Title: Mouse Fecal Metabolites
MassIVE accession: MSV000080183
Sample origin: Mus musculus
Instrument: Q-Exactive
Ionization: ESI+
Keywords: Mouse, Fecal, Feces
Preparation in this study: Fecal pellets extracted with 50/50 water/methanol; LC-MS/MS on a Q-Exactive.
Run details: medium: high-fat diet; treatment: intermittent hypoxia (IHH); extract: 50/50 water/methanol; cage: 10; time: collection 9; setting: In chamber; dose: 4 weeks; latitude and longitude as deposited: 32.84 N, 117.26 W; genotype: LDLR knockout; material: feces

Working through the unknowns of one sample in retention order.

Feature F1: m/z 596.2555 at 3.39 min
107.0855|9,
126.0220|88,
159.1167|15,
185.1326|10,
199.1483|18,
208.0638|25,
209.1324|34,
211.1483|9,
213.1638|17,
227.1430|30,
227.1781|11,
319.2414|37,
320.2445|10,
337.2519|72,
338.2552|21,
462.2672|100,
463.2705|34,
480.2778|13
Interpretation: Tentatively 3-Sulfocholyltaurine, CC(CCC(=O)NCCS(=O)(=O)O)C1CCC2C3C(O)CC4CC(OS(=O)(=O)O)CCC4(C)C3CC(O)C12C or a related isomer (C26H45NO10S2, [M+H]+). Estimated probability 0.52.
Candidates for C26H45NO10S2 [M+H]+, with the chance of each: 40% 3-Sulfocholyltaurine, CC(CCC(=O)NCCS(=O)(=O)O)C1CCC2C3C(O)CC4CC(OS(=O)(=O)O)CCC4(C)C3CC(O)C12C; 13% CC(CCC(=O)NCCS(=O)(=O)O)C1CCC2C3C(OS(=O)(=O)O)CC4CC(O)CCC4(C)C3CC(O)C12C; 6% CC(CCC(=O)NCCS(=O)(=O)O)C1CCC2C3C(OS(=O)(=O)O)C(O)C4CC(O)CCC4(C)C3CCC12C; 41% other
Peaks: 337.2519 C24H33O+; 319.2414 C24H31+; 227.1781 C17H23+; 227.1430 C16H19O+; 213.1638 C16H21+; 211.1483 C16H19+; 209.1324 C16H17+; 208.0638 C7H14NO4S+; 199.1483 C15H19+; 185.1326 C14H17+; 159.1167 C12H15+; 126.0220 C2H8NO3S+; 107.0855 C8H11+

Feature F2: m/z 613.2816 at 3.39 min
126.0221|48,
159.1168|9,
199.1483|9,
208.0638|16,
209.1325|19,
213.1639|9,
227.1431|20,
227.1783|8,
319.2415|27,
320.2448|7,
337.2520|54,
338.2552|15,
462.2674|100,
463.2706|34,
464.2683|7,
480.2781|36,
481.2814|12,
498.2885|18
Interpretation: Tentatively 3-Sulfocholyltaurine, CC(CCC(=O)NCCS(=O)(=O)O)C1CCC2C3C(O)CC4CC(OS(=O)(=O)O)CCC4(C)C3CC(O)C12C or a related isomer (C26H45NO10S2, [M+NH4]+). Likely class: Steroids and steroid derivatives. Estimated probability 0.52.
Candidates for C26H45NO10S2 [M+NH4]+, with the chance of each: 28% 3-Sulfocholyltaurine, CC(CCC(=O)NCCS(=O)(=O)O)C1CCC2C3C(O)CC4CC(OS(=O)(=O)O)CCC4(C)C3CC(O)C12C; 14% CC(CCC(=O)NCCS(=O)(=O)O)C1CCC2C3C(OS(=O)(=O)O)CC4CC(O)CCC4(C)C3CC(O)C12C; 3% CC(CCC(=O)NCCS(=O)(=O)O)C1CCC2C3C(O)CC4CC(O)CCC4(C)C3CC(OS(=O)(=O)O)C12C (in silico); 55% other
Peaks: 498.2885 C23H48NO6S2+; 464.2683 C22H42NO7S+; 227.1783 C17H23+; 227.1431 C16H19O+; 213.1639 C16H21+; 208.0638 C7H14NO4S+; 199.1483 C15H19+; 159.1168 C12H15+; 126.0221 C2H8NO3S+

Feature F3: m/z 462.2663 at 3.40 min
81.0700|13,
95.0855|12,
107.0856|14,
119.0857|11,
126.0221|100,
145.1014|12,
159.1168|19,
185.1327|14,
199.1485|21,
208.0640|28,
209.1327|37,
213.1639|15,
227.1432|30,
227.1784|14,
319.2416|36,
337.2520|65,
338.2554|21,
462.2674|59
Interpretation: Ion formula probably C26H40NO4S+. Estimated probability 0.64.
Peaks: 462.2674 precursor; 337.2520 C24H33O+; 319.2416 C24H31+; 227.1784 C17H23+; 227.1432 C16H19O+; 213.1639 C16H21+; 209.1327 C16H17+; 208.0640 C7H14NO4S+; 199.1485 C15H19+; 185.1327 C14H17+; 159.1168 C12H15+; 145.1014 C11H13+; 126.0221 C2H8NO3S+; 119.0857 C9H11+; 107.0856 C8H11+; 95.0855 C7H11+; 81.0700 C6H9+

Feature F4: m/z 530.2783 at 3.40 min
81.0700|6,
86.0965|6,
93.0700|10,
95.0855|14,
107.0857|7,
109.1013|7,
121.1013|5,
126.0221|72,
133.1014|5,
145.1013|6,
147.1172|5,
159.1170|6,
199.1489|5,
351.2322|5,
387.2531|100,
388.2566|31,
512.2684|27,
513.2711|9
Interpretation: Ion formula probably C26H44NO8S+. Estimated probability 0.88.
Peaks: 512.2684 C26H42NO7S+ (H2O lost); 387.2531 C24H35O4+; 351.2322 C24H31O2+; 199.1489 C15H19+; 159.1170 C12H15+; 147.1172 C11H15+; 145.1013 C11H13+; 133.1014 C10H13+; 126.0221 C2H8NO3S+; 121.1013 C9H13+; 109.1013 C8H13+; 107.0857 C8H11+; 95.0855 C7H11+; 93.0700 C7H9+; 86.0965 C5H12N+; 81.0700 C6H9+

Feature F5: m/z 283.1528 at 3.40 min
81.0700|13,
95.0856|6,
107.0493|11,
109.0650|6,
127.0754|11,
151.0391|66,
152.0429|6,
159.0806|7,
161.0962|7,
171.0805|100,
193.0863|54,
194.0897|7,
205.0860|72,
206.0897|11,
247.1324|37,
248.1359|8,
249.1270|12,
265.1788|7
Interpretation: Ion C15H23O5+, likely [M+H]+ of C15H22O5; structure open. Estimated probability 0.82.
Peaks: 247.1324 C15H19O3+ (2 H2O lost); 205.0860 C12H13O3+ (C3H10O2 lost); 193.0863 C11H13O3+ (C4H10O2 lost); 171.0805 C12H11O+; 161.0962 C11H13O+; 151.0391 C8H7O3+; 127.0754 C7H11O2+; 109.0650 C7H9O+; 107.0493 C7H7O+; 95.0856 C7H11+; 81.0700 C6H9+

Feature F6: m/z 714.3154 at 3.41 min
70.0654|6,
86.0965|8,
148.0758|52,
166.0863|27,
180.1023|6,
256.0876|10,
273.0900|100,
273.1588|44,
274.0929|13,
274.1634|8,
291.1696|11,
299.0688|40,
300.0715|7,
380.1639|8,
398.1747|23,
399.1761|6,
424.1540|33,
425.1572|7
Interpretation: By mass alone: 86.0965 C5H12N+, 70.0654 C4H8N+. No confident formula. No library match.

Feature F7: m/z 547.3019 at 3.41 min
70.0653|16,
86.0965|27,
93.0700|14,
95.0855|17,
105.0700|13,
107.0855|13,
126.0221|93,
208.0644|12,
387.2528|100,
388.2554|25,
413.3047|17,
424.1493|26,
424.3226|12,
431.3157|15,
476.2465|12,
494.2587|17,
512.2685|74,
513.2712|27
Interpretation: By mass alone: 107.0855 C8H11+, 105.0700 C8H9+, 95.0855 C7H11+, 93.0700 C7H9+, 86.0965 C5H12N+, 70.0653 C4H8N+. No confident formula. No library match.

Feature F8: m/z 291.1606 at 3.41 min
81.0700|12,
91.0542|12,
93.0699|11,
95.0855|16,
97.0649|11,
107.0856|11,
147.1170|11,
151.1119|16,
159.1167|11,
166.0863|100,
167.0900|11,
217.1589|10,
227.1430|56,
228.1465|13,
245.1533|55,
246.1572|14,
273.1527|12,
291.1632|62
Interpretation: Precursor loses C2H2O3 to 217.1589. By mass alone: 159.1167 C12H15+, 147.1170 C11H15+, 107.0856 C8H11+, 95.0855 C7H11+, 93.0699 C7H9+, 91.0542 C7H7+, 81.0700 C6H9+. No confident formula. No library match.

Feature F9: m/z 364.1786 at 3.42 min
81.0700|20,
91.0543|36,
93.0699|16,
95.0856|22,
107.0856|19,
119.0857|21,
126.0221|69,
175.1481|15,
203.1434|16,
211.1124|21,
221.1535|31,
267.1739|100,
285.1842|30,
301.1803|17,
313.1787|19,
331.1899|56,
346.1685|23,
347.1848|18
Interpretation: Precursor loses H2O to 346.1685. By mass alone: 119.0857 C9H11+, 107.0856 C8H11+, 95.0856 C7H11+, 93.0699 C7H9+, 91.0543 C7H7+, 81.0700 C6H9+. No confident formula. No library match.

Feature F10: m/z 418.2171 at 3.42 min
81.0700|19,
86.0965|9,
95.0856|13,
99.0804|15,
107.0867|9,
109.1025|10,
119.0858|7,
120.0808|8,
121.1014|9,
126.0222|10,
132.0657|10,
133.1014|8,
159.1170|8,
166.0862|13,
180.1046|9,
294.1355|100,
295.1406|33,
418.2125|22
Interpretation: By mass alone: 159.1170 C12H15+, 133.1014 C10H13+, 132.0657 C5H10NO3+, 121.1014 C9H13+, 120.0808 C8H10N+, 119.0858 C9H11+, 109.1025 C8H13+, 107.0867 C8H11+, 95.0856 C7H11+, 86.0965 C5H12N+, 81.0700 C6H9+. Formula candidates: C18H32N3O8+ 0.11. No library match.

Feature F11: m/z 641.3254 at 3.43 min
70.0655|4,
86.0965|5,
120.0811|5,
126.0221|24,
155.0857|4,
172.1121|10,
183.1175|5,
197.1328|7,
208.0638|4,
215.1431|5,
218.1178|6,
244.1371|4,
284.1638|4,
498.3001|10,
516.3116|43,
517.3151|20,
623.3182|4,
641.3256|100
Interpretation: By mass alone: 172.1121 C12H14N+, 155.0857 C12H11+, 120.0811 C8H10N+, 86.0965 C5H12N+, 70.0655 C4H8N+. Formula candidates: C31H49N2O12+ 0.09. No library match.

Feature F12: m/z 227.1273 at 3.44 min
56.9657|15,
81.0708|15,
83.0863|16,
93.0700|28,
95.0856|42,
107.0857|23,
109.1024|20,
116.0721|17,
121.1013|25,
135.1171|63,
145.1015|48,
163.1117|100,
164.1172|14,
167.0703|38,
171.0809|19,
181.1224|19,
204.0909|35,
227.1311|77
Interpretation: Precursor loses CH2O2 to 181.1224, CH2O2 + H2O to 163.1117, C5H8O4 to 95.0856. By mass alone: 135.1171 C10H15+, 121.1013 C9H13+, 109.1024 C8H13+, 107.0857 C8H11+, 95.0856 C7H11+, 93.0700 C7H9+, 83.0863 C6H11+, 81.0708 C6H9+. No confident formula. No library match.

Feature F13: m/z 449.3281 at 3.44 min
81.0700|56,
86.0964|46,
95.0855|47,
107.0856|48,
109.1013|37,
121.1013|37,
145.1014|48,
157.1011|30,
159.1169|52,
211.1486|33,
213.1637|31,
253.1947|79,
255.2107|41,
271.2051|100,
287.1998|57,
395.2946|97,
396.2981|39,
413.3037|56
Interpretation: Precursor loses 3 H2O to 395.2946. By mass alone: 159.1169 C12H15+, 157.1011 C12H13+, 145.1014 C11H13+, 121.1013 C9H13+, 109.1013 C8H13+, 107.0856 C8H11+, 95.0855 C7H11+, 86.0964 C5H12N+, 81.0700 C6H9+. Formula candidates: C28H41N4O+ 0.23. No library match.

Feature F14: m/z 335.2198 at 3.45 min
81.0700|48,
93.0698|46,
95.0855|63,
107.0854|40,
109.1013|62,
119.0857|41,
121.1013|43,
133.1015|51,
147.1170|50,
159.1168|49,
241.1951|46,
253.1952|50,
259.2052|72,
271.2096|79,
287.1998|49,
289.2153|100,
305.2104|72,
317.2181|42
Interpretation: Ion C20H31O4+, likely [M+H]+ of C20H30O4; structure open. Estimated probability 0.81.
Peaks: 305.2104 C19H29O3+ (CH2O lost); 289.2153 C19H29O2+ (CH2O2 lost); 287.1998 C19H27O2+ (CH4O2 lost); 259.2052 C18H27O+ (C2H4O3 lost); 253.1952 C19H25+ (CH6O4 lost); 241.1951 C18H25+ (C2H6O4 lost); 159.1168 C12H15+; 147.1170 C11H15+; 133.1015 C10H13+; 121.1013 C9H13+; 119.0857 C9H11+; 109.1013 C8H13+; 107.0854 C8H11+; 95.0855 C7H11+; 93.0698 C7H9+; 81.0700 C6H9+

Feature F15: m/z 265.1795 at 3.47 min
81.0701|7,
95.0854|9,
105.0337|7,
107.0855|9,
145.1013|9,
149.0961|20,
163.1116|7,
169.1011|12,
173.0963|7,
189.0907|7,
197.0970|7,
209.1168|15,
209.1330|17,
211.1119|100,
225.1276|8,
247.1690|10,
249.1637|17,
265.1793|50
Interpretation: The ion is C16H25O3+. Much of the strong signal is not assigned to this ion.

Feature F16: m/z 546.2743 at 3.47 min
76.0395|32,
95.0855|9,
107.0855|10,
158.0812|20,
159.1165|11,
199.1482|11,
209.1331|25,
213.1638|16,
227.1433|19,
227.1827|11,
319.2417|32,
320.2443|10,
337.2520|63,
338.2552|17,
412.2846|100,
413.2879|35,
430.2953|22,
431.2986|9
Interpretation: Tentatively CC(CCC(=O)NCC(=O)O)C1CCC2C3C(O)CC4CC(OS(=O)(=O)O)CCC4(C)C3CC(O)C12C or a related isomer (C26H43NO9S, [M+H]+). Likely class: Steroids and steroid derivatives. Estimated probability 0.52.
Candidates for C26H43NO9S [M+H]+, with the chance of each: 20% CC(CCC(=O)NCC(=O)O)C1CCC2C3C(O)CC4CC(OS(=O)(=O)O)CCC4(C)C3CC(O)C12C; 6% CC(CCC(=O)NCC(=O)O)C1CCC2C3C(OS(=O)(=O)O)CC4CC(O)CCC4(C)C3CC(O)C12C; 74% other
Peaks: 430.2953 C23H44NO4S+; 337.2520 C24H33O+; 319.2417 C24H31+; 227.1827 C14H27S+; 227.1433 C16H19O+; 213.1638 C16H21+; 209.1331 C16H17+; 199.1482 C15H19+; 159.1165 C12H15+; 158.0812 C7H12NO3+; 107.0855 C8H11+; 95.0855 C7H11+; 76.0395 C2H6NO2+

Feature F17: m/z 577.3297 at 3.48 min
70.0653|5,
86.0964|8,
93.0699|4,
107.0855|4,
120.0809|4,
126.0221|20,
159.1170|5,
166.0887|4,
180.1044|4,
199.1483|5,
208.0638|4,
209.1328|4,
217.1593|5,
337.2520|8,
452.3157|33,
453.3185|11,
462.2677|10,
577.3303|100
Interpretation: Ion formula probably C31H49N2O6S+. Estimated probability 0.76.
Peaks: 577.3303 precursor; 452.3157 C29H42NO3+; 217.1593 C15H21O+; 208.0638 C7H14NO4S+; 199.1483 C15H19+; 180.1044 C7H18NO2S+; 166.0887 C6H16NO2S+; 159.1170 C12H15+; 126.0221 C2H8NO3S+; 120.0809 C8H10N+; 107.0855 C8H11+; 93.0699 C7H9+; 86.0964 C5H12N+; 70.0653 C4H8N+

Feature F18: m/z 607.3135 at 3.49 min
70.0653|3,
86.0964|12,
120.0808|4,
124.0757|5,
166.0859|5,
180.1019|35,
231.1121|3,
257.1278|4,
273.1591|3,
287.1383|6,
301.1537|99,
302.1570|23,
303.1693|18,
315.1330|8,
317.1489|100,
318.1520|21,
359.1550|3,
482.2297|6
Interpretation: Ion C33H43N4O7+, likely [M+H]+ of C33H42N4O7; structure open. Estimated probability 0.74.
Peaks: 317.1489 C17H21N2O4+; 315.1330 C17H19N2O4+; 303.1693 C17H23N2O3+; 301.1537 C17H21N2O3+; 287.1383 C16H19N2O3+; 180.1019 C10H14NO2+; 166.0859 C9H12NO2+; 124.0757 C7H10NO+; 86.0964 C5H12N+

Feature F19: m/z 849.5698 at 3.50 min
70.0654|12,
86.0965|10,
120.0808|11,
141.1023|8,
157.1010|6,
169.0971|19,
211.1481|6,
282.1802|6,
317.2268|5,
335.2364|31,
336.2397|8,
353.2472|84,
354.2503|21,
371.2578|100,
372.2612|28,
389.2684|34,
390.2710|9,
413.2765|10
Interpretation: By mass alone: 157.1010 C12H13+, 120.0808 C8H10N+, 86.0965 C5H12N+, 70.0654 C4H8N+. No confident formula. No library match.

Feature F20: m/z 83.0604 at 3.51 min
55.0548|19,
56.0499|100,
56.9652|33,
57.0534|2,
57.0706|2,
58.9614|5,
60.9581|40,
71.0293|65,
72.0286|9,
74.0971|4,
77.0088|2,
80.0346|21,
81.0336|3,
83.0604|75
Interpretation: The ion is C4H7N2+. This scan alone may not settle the call.

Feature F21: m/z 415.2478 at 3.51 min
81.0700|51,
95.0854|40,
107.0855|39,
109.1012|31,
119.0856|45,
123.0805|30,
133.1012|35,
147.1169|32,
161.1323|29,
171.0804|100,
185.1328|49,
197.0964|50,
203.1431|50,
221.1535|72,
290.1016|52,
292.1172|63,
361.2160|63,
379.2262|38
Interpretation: Precursor loses 2 H2O to 379.2262, 3 H2O to 361.2160. By mass alone: 161.1323 C12H17+, 147.1169 C11H15+, 133.1012 C10H13+, 119.0856 C9H11+, 109.1012 C8H13+, 107.0855 C8H11+, 95.0854 C7H11+, 81.0700 C6H9+. No confident formula. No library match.

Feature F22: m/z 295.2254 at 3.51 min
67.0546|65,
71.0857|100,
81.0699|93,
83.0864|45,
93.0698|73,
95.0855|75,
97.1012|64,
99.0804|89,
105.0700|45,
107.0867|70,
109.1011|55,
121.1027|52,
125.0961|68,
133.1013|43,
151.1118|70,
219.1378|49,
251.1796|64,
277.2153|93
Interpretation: Ion C18H31O3+, likely [M+H]+ of C18H30O3; structure open. Estimated probability 0.93.
Peaks: 277.2153 C18H29O2+ (H2O lost); 151.1118 C10H15O+; 133.1013 C10H13+; 125.0961 C8H13O+; 109.1011 C8H13+; 107.0867 C8H11+; 105.0700 C8H9+; 99.0804 C6H11O+; 97.1012 C7H13+; 95.0855 C7H11+; 93.0698 C7H9+; 83.0864 C6H11+; 81.0699 C6H9+; 71.0857 C5H11+; 67.0546 C5H7+

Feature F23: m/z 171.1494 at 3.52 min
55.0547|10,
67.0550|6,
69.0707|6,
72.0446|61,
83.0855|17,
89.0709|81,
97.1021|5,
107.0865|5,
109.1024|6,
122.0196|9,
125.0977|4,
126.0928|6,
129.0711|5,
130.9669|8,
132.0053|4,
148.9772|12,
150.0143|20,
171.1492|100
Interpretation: [M+H]+ of C9H18N2O; best candidate, uncertain: 3-Cyclohexyl-1,1-dimethylurea, CN(C)C(=O)NC1CCCCC1. Estimated probability 0.61.
Candidates for C9H18N2O [M+H]+, with the chance of each: 61% 3-Cyclohexyl-1,1-dimethylurea, CN(C)C(=O)NC1CCCCC1; 39% other
Peaks: 171.1492 precursor; 109.1024 C8H13+ (CH6N2O lost); 107.0865 C8H11+ (CH8N2O lost); 97.1021 C7H13+ (C2H6N2O lost); 89.0709 C3H9N2O+ (C6H10 lost); 83.0855 C6H11+ (C3H8N2O lost); 72.0446 C3H6NO+ (C6H13N lost); 69.0707 C5H9+; 67.0550 C5H7+; 55.0547 C4H7+

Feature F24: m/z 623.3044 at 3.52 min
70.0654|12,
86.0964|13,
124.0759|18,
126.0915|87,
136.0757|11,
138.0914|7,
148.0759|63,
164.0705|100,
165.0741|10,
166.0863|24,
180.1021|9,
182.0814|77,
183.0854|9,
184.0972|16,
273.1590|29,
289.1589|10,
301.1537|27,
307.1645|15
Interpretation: By mass alone: 86.0964 C5H12N+, 70.0654 C4H8N+. No confident formula. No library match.

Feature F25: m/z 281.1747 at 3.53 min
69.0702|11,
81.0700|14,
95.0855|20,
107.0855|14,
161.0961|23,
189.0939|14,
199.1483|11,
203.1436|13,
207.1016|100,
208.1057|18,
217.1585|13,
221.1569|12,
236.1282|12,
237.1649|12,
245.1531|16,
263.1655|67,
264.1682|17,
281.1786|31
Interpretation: Ion C16H25O4+, likely [M+H]+ of C16H24O4; structure open. Estimated probability 0.86.
Candidates for C16H24O4 [M+H]+, with the chance of each: 20% CC1CCCC=CC2CC(O)CC2C(O)C=CC(=O)O1; 80% other
Peaks: 263.1655 C16H23O3+ (H2O lost); 245.1531 C16H21O2+ (2 H2O lost); 217.1585 C15H21O+ (CH2O2 + H2O lost); 207.1016 C12H15O3+ (C4H10O lost); 203.1436 C14H19O+ (C2H6O3 lost); 199.1483 C15H19+ (CH6O4 lost); 161.0961 C11H13O+; 107.0855 C8H11+; 95.0855 C7H11+; 81.0700 C6H9+; 69.0702 C5H9+
